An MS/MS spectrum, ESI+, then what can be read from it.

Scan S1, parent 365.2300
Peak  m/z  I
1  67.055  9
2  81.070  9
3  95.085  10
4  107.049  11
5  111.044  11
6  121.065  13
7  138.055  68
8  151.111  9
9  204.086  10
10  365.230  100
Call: Composition C21H33O5+; not identified further. A better scan would help confirm this. (p = 0.91). Observed at 5.2 min.
Peak formulas, by exact mass: 365.230: C21H33O5+ (precursor); 151.111: C10H15O+; 121.065: C8H9O+; 111.044: C6H7O2+; 107.049: C7H7O+; 95.085: C7H11+; 81.070: C6H9+; 67.055: C5H7+

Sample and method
Source: Mus musculus
Mass spectrometer: Q Exactive
Run details: method: C18 reverse phase, positive ESI, Q Exactive; material: uterus; extract: methanol-water (1:1); sex: female
Study: ABX 3D Mouse Plates 17-21
